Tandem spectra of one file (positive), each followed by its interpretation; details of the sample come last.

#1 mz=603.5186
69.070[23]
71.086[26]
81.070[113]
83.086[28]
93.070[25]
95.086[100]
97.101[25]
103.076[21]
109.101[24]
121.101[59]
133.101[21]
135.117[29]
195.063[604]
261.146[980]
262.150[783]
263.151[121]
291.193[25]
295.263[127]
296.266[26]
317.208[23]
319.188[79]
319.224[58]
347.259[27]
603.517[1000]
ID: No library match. Formula: undetermined. Small ions: 95.086 C7H11+, 81.070 C6H9+. RT 448 s.

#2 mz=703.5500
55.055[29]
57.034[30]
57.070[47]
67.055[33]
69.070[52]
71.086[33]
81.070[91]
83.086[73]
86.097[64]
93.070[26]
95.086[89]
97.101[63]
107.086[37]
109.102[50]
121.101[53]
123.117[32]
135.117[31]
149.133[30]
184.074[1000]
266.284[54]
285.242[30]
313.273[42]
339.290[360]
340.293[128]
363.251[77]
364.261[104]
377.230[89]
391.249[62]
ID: Ion formula probably C39H77NO7P+. The selected precursor is its M+1 isotope peak. Estimated probability 0.76. RT 449 s.

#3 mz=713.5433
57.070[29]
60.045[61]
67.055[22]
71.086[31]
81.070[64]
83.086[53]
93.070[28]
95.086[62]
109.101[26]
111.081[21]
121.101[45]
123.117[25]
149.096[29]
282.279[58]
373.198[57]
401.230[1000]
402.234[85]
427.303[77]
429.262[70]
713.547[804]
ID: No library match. Formula: undetermined. Small ions: 95.086 C7H11+, 83.086 C6H11+, 81.070 C6H9+, 60.045 C2H6NO+. RT 449 s.

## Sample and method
Organism or sample type: Homo sapiens
Mass spectrometer: Q Exactive
Preparation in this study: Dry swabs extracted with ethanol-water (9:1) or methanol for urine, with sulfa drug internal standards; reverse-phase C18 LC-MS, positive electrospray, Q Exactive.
Material: oral cavity
Clinical group: healthy
Extract: ethanol-water (9:1)
Method: C18 positive ESI, Q Exactive
Project: Amerindians UrbanizationGradient
